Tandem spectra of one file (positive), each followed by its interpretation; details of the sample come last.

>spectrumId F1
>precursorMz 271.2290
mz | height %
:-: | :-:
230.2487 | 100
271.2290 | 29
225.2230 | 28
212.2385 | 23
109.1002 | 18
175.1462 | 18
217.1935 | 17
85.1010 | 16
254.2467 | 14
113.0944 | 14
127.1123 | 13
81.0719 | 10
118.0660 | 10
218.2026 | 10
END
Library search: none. No formula scored well. Mass differences fit CH2O2 to 225.2230. Low-mass fragments fit 127.1123 C8H15O+. RT = 4.8 min

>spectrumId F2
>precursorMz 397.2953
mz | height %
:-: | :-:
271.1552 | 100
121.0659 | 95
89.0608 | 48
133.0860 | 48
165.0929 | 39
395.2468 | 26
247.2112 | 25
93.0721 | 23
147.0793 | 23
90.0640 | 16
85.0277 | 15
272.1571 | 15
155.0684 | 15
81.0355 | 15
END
Ion formula probably C23H41O5+. A better scan would help confirm this. Confidence 0.83. RT = 5.2 min.
Annotated peaks: m/z 85.0277 C4H5O2+; m/z 121.0659 C8H9O+; m/z 271.1552 C14H23O5+

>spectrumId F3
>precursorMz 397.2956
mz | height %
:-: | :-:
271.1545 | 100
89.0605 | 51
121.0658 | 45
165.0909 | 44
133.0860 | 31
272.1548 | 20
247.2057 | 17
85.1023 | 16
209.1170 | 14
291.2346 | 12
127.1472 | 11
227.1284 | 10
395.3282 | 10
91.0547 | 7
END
Tentatively nonoxynol 4, CCCCCCCCCc1ccc(OCCOCCOCCOCCO)cc1 or a related isomer (C23H40O5, [M+H]+). Confidence 0.51. RT = 5.1 min.
Ranked candidates for C23H40O5 [M+H]+: CCCCCCC(C)(C)c1ccc(OCCOCCOCCOCCO)cc1: 25%; nonoxynol 4, CCCCCCCCCc1ccc(OCCOCCOCCOCCO)cc1: 19%; other: 56%
Annotated peaks: m/z 85.1023 C6H13+; m/z 91.0547 C7H7+; m/z 121.0658 C8H9O+; m/z 165.0909 C10H13O2+; m/z 209.1170 C12H17O3+; m/z 227.1284 C12H19O4+; m/z 247.2057 C17H27O+; m/z 271.1545 C14H23O5+

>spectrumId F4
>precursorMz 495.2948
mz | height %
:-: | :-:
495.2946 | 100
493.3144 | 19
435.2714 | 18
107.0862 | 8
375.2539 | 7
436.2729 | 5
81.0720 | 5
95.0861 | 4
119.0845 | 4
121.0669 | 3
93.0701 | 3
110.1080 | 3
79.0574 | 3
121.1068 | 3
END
Ion formula probably C25H44NaO8+. A better scan would help confirm this. RT = 5.3 min

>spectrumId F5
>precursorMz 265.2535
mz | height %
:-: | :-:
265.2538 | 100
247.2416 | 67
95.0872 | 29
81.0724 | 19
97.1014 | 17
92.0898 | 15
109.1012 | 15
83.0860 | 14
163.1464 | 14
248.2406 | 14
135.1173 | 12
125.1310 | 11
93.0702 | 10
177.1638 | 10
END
Ion formula C18H33O+; adduct and structure open. Likely class: Fatty Acyls. Confidence 1.00. RT = 5.2 min.
Annotated peaks: m/z 83.0860 C6H11+; m/z 93.0702 C7H9+; m/z 97.1014 C7H13+; m/z 109.1012 C8H13+; m/z 135.1173 C10H15+; m/z 177.1638 C13H21+; m/z 247.2416 C18H31+; m/z 265.2538 C18H33O+ (precursor)

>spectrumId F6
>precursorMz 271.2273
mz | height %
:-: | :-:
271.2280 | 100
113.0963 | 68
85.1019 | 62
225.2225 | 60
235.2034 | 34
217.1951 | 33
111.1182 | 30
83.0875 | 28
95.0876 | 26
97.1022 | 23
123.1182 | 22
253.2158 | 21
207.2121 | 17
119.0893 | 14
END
Ion formula C16H31O3+; adduct and structure open. A better scan would help confirm this. Confidence 0.95. RT = 4.7 min.
Annotated peaks: m/z 85.1019 C6H13+; m/z 97.1022 C7H13+; m/z 113.0963 C7H13O+; m/z 207.2121 C15H27+; m/z 217.1951 C16H25+; m/z 225.2225 C15H29O+; m/z 253.2158 C16H29O2+; m/z 271.2280 C16H31O3+ (precursor)

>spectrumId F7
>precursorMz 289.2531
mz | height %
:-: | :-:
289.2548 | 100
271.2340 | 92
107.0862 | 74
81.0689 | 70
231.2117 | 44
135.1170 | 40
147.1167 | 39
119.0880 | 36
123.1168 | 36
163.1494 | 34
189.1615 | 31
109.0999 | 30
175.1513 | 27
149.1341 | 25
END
Ion formula C20H33O+; adduct and structure open. RT = 4.7 min

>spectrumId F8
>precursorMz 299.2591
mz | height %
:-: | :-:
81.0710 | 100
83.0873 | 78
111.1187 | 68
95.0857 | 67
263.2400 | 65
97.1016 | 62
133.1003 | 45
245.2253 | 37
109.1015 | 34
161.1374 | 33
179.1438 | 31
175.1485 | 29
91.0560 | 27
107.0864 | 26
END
Ion formula C18H35O3+; adduct and structure open. This ion alone may not settle the call. RT = 4.8 min

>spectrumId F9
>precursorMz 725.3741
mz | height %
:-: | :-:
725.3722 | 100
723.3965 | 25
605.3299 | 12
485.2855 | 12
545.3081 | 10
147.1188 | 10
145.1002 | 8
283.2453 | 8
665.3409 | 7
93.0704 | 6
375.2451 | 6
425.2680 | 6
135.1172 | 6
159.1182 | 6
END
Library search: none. No formula scored well. Low-mass fragments fit 135.1172 C10H15+, 93.0704 C7H9+. RT = 5.2 min

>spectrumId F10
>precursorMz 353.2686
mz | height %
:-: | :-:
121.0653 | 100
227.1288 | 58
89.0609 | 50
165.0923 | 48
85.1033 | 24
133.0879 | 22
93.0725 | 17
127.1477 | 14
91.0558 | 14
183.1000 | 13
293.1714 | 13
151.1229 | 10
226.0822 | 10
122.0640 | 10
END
Ion C21H37O4+, likely [M+H]+ of C21H36O4; structure open. Confidence 0.79. RT = 5.2 min.
Annotated peaks: m/z 121.0653 C8H9O+; m/z 127.1477 C9H19+; m/z 165.0923 C10H13O2+; m/z 227.1288 C12H19O4+

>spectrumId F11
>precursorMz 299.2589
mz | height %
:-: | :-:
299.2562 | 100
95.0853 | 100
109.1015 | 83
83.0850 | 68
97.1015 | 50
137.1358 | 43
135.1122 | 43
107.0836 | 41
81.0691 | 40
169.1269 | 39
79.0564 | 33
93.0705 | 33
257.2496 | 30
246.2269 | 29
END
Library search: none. No formula scored well. Mass differences fit C2H2O to 257.2496. Low-mass fragments fit 109.1015 C8H13+, 97.1015 C7H13+, 95.0853 C7H11+, 93.0705 C7H9+, 83.0850 C6H11+. RT = 5.3 min

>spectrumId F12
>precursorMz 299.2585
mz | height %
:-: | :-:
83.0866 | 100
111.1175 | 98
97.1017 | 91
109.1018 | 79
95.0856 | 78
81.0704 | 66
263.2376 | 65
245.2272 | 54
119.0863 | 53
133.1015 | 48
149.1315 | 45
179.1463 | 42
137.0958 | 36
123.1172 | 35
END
Ion C18H35O3+, likely [M+H]+ of C18H34O3; structure open. Confidence 0.78. RT = 4.8 min.
Ranked candidates for C18H34O3 [M+H]+: FA 18:1+1O, CCCCCCCCC1OC1CCCCCCCC(=O)O: 30%; 10-Oxooctadecanoic acid, CCCCCCCCC(=O)CCCCCCCCC(=O)O: 5%; 12-Oxooctadecanoic acid, CCCCCCC(=O)CCCCCCCCCCC(=O)O: 4%; other: 61%
Annotated peaks: m/z 81.0704 C6H9+; m/z 83.0866 C6H11+; m/z 95.0856 C7H11+; m/z 97.1017 C7H13+; m/z 109.1018 C8H13+; m/z 111.1175 C8H15+; m/z 119.0863 C9H11+; m/z 123.1172 C9H15+; m/z 133.1015 C10H13+; m/z 137.0958 C9H13O+; m/z 245.2272 C18H29+; m/z 263.2376 C18H31O+

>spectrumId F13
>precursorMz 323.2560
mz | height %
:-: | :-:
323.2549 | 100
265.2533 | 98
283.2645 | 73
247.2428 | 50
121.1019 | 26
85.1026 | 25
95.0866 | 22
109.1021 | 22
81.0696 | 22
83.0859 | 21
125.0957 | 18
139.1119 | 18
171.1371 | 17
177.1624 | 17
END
Ion formula probably C18H36NaO3+. Confidence 0.85. RT = 5.3 min.
Annotated peaks: m/z 81.0696 C6H9+; m/z 83.0859 C6H11+; m/z 95.0866 C7H11+; m/z 109.1021 C8H13+; m/z 121.1019 C9H13+; m/z 125.0957 C8H13O+; m/z 139.1119 C9H15O+; m/z 247.2428 C18H31+; m/z 265.2533 C18H33O+; m/z 283.2645 C18H35O2+; m/z 323.2549 C18H36NaO3+ (precursor)

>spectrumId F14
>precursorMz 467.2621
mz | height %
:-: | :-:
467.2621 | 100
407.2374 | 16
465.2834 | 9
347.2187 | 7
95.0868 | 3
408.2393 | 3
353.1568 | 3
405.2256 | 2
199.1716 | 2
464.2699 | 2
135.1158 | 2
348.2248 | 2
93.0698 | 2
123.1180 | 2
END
Ion formula probably C23H40NaO8+. RT = 4.7 min

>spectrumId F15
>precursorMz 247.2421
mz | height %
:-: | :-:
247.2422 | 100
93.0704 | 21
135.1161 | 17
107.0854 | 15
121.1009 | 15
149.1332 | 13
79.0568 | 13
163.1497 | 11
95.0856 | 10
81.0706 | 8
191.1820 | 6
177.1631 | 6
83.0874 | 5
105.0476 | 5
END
Ion formula C18H31+; adduct and structure open. A better scan would help confirm this. Confidence 0.97. RT = 5.2 min.
Annotated peaks: m/z 81.0706 C6H9+; m/z 93.0704 C7H9+; m/z 95.0856 C7H11+; m/z 107.0854 C8H11+; m/z 121.1009 C9H13+; m/z 149.1332 C11H17+; m/z 247.2422 C18H31+ (precursor)

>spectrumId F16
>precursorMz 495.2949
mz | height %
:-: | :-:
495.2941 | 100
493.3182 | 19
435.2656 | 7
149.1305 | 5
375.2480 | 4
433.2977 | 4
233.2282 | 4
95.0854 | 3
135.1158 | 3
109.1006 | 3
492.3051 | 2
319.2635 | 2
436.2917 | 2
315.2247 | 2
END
Ion formula probably C25H44NaO8+. A better scan would help confirm this. RT = 5.3 min

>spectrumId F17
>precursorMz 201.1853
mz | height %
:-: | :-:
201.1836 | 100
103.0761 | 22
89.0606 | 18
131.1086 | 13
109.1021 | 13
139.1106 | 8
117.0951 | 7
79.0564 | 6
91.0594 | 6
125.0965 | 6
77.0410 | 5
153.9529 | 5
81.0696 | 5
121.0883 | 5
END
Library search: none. No formula scored well. Low-mass fragments fit 103.0761 C5H11O2+, 89.0606 C4H9O2+. RT = 5.1 min

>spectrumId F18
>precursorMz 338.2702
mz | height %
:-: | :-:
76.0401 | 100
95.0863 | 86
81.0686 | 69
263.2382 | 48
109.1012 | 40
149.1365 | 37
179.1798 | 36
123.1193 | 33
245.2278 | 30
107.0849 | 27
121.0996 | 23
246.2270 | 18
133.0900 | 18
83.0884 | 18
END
A weak lead: FA 18:2 amide of glycine, C20H35NO3, [M+H]+. Confidence 0.58. RT = 5.3 min.
Annotated peaks: m/z 76.0401 C2H6NO2+; m/z 95.0863 C7H11+; m/z 107.0849 C8H11+; m/z 109.1012 C8H13+; m/z 179.1798 C13H23+; m/z 245.2278 C18H29+; m/z 263.2382 C18H31O+

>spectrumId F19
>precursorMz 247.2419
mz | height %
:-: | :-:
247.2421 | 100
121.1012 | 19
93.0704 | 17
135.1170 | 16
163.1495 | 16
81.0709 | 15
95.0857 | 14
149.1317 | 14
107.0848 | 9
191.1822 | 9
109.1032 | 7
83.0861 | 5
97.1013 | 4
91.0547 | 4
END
Ion formula C18H31+; adduct and structure open. A better scan would help confirm this. Confidence 0.97. RT = 5.3 min.
Annotated peaks: m/z 81.0709 C6H9+; m/z 83.0861 C6H11+; m/z 91.0547 C7H7+; m/z 93.0704 C7H9+; m/z 95.0857 C7H11+; m/z 97.1013 C7H13+; m/z 121.1012 C9H13+; m/z 135.1170 C10H15+; m/z 163.1495 C12H19+; m/z 247.2421 C18H31+ (precursor)

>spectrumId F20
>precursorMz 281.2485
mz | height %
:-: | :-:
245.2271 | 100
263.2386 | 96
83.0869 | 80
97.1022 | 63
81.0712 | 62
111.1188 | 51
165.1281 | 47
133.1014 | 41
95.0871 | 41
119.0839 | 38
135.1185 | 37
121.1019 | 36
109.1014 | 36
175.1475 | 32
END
Ion formula C18H33O2+; adduct and structure open. A better scan would help confirm this. RT = 4.8 min

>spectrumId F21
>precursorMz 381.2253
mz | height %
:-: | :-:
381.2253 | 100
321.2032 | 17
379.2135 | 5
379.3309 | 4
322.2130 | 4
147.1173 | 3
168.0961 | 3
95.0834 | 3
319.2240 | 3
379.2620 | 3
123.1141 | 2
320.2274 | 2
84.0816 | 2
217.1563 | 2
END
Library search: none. No formula scored well. Low-mass fragments fit 147.1173 C11H15+, 84.0816 C5H10N+. RT = 4.7 min

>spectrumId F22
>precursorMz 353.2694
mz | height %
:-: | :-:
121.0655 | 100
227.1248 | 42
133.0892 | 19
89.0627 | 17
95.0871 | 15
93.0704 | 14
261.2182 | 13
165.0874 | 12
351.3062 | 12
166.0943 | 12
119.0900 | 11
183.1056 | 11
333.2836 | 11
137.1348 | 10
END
Ion formula C21H37O4+; adduct and structure open. Some main peaks are unassigned, so the spectrum may be mixed. RT = 5.2 min

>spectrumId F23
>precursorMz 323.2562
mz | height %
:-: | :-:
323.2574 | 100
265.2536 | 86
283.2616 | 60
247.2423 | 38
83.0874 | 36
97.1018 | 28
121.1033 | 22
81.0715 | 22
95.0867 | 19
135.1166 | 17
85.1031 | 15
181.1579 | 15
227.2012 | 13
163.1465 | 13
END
Ion formula probably C18H36NaO3+. Confidence 0.85. RT = 5.2 min.
Annotated peaks: m/z 95.0867 C7H11+; m/z 97.1018 C7H13+; m/z 135.1166 C10H15+; m/z 227.2012 C14H27O2+; m/z 247.2423 C18H31+; m/z 265.2536 C18H33O+; m/z 323.2574 C18H36NaO3+ (precursor)

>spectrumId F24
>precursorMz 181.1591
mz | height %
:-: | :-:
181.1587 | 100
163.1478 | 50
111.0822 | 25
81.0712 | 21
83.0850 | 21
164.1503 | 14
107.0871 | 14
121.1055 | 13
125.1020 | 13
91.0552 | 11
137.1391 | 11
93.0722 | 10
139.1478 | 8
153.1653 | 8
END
Ion formula C12H21O+; adduct and structure open. A better scan would help confirm this. RT = 5.3 min

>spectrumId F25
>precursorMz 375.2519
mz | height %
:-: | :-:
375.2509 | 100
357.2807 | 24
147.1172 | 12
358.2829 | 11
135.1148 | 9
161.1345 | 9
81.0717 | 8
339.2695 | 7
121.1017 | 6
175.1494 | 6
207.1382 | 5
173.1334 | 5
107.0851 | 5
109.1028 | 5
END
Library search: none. No formula scored well. Low-mass fragments fit 173.1334 C13H17+, 147.1172 C11H15+, 121.1017 C9H13+, 107.0851 C8H11+. RT = 5.2 min

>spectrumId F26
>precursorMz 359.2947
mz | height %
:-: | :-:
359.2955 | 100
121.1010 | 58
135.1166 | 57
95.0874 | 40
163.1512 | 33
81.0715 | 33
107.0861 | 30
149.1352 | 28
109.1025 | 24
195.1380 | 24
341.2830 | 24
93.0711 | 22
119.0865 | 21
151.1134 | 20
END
Ion formula C24H39O2+; adduct and structure open. A better scan would help confirm this. RT = 5.1 min

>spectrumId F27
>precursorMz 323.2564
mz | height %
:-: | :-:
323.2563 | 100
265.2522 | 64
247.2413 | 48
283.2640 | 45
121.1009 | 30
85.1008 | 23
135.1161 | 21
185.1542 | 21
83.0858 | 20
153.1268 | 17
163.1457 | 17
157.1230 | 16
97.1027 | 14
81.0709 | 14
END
Ion formula probably C18H36NaO3+. Confidence 0.85. RT = 5.3 min.
Annotated peaks: m/z 81.0709 C6H9+; m/z 83.0858 C6H11+; m/z 85.1008 C6H13+; m/z 121.1009 C9H13+; m/z 153.1268 C10H17O+; m/z 157.1230 C9H17O2+; m/z 185.1542 C11H21O2+; m/z 265.2522 C18H33O+; m/z 283.2640 C18H35O2+; m/z 323.2563 C18H36NaO3+ (precursor)

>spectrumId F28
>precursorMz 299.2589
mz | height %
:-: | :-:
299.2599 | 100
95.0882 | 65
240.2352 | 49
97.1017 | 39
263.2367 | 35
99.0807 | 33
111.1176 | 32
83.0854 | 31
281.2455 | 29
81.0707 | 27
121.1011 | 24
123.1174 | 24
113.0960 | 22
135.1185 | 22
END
Ion formula C18H35O3+; adduct and structure open. RT = 5.4 min

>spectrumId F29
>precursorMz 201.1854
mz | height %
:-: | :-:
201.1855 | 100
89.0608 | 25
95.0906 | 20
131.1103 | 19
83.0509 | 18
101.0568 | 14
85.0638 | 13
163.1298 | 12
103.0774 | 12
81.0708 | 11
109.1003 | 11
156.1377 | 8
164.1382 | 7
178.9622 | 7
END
Ion C12H25O2+, likely [M+H]+ of C12H24O2; structure open. RT = 5.1 min

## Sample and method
Organism: Homo sapiens
Instrument: maXis
Material: feces (swab extract)
Extract: 90% ethanol
Dataset: AMG 500 09202016
Repository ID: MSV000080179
